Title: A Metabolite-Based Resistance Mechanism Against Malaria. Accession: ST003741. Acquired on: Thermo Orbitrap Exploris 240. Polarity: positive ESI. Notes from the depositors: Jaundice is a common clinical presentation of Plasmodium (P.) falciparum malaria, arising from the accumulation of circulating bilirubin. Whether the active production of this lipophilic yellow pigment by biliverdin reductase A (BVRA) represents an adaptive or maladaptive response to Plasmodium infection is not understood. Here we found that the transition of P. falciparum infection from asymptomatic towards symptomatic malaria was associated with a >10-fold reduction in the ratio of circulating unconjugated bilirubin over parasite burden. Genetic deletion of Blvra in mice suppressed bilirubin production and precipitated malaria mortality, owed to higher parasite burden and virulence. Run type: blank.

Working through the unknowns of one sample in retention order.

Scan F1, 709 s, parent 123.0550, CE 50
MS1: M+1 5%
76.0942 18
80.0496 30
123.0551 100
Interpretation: Likely formula C6H6N2O ([M+H]+, ion C6H7N2O+). This scan alone may not settle the call.
Candidates for C6H6N2O [M+H]+, with the chance of each: Nicotinamide, NC(=O)c1cccnc1, p=45% | Isonicotinamide, NC(=O)c1ccncc1, p=10% | something else, p=45%
Peaks: m/z 123.0551 precursor | m/z 80.0496 C5H6N+

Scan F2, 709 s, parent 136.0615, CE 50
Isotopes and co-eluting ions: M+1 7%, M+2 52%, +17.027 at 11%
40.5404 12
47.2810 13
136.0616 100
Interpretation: Composition C5H6N5+; not identified further. This scan alone may not settle the call.

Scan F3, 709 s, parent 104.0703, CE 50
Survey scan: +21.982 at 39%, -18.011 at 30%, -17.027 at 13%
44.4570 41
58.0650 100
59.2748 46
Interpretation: Composition C4H10NO2+; not identified further. This scan alone may not settle the call.
Peaks: m/z 58.0650 C3H8N+

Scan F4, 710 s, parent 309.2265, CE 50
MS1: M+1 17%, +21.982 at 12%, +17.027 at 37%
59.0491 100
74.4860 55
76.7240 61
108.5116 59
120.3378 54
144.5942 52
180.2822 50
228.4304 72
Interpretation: Best ion formula, uncertain: C15H33O6+. This scan alone may not settle the call. Some main peaks are unassigned, so the spectrum may be mixed.

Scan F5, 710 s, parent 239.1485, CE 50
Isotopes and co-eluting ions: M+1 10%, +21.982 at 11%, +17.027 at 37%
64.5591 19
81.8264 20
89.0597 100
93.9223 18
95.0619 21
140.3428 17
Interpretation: Composition C10H23O6+; not identified further.
Candidates for C10H22O6 [M+H]+, with the chance of each: pentaethylene glycol, OCCOCCOCCOCCOCCO, p=31% | something else, p=69%
Peaks: m/z 89.0597 C4H9O2+

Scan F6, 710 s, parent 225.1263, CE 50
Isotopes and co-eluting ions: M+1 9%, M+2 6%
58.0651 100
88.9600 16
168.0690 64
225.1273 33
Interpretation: Best ion formula, uncertain: C8H21N2O3S+.
Candidates for C8H21N2O3S [M]+, with the chance of each: 3-aminopropyl-dimethyl-(3-sulfopropyl)azanium, C[N+](C)(CCCN)CCCS(=O)(=O)O, p=30% | something else, p=70%
Peaks: m/z 225.1273 precursor | m/z 168.0690 C5H14NO3S+ | m/z 58.0651 C3H8N+

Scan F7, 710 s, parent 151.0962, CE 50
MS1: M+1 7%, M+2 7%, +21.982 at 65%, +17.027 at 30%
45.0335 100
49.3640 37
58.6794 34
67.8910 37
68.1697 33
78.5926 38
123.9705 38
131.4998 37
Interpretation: Composition C6H15O4+; not identified further. Some main peaks are unassigned, so the spectrum may be mixed.

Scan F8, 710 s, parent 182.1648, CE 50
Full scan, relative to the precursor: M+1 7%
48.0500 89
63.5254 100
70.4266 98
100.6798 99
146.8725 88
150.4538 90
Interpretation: Best ion formula, uncertain: C10H20N3+. This scan alone may not settle the call. Some main peaks are unassigned, so the spectrum may be mixed.

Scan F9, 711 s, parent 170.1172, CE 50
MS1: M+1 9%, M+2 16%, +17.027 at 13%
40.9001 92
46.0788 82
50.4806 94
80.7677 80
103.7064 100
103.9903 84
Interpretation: Best ion formula, uncertain: C9H16NO2+. This scan alone may not settle the call. Some main peaks are unassigned, so the spectrum may be mixed.

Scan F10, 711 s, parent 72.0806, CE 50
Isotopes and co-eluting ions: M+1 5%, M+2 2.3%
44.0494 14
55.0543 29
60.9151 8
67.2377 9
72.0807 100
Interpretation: Likely formula C4H9N ([M+H]+, ion C4H10N+).
Candidates for C4H9N [M+H]+, with the chance of each: Pyrrolidine, C1CCNC1, p=13% | something else, p=87%
Peaks: m/z 72.0807 precursor | m/z 55.0543 C4H7+ | m/z 44.0494 C2H6N+

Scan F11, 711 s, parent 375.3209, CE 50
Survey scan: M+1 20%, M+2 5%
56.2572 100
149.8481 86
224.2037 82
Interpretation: Best ion formula, uncertain: C20H43N2O4+. This scan alone may not settle the call. Some main peaks are unassigned, so the spectrum may be mixed.

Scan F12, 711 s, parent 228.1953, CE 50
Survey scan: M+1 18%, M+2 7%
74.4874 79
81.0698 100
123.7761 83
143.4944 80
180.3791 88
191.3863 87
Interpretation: Composition C13H26NO2+; not identified further. This scan alone may not settle the call. Some main peaks are unassigned, so the spectrum may be mixed.

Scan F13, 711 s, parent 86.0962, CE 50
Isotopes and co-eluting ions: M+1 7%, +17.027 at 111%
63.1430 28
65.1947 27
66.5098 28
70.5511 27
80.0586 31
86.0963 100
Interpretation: Composition C5H12N+; not identified further. This scan alone may not settle the call. Some main peaks are unassigned, so the spectrum may be mixed.

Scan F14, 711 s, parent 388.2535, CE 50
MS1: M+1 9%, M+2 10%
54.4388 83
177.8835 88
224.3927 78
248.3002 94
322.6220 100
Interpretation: Best ion formula, uncertain: C16H38NO9+. This scan alone may not settle the call. Some main peaks are unassigned, so the spectrum may be mixed.

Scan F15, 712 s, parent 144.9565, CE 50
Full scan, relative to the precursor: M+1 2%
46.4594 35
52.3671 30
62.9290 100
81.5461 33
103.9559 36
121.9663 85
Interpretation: Reads as inorganic or metal-containing ion.

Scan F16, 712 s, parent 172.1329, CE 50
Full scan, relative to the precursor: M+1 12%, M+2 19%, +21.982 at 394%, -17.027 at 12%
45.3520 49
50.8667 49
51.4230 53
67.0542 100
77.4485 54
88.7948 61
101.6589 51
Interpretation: Composition C9H18NO2+; not identified further. This scan alone may not settle the call. Some main peaks are unassigned, so the spectrum may be mixed.
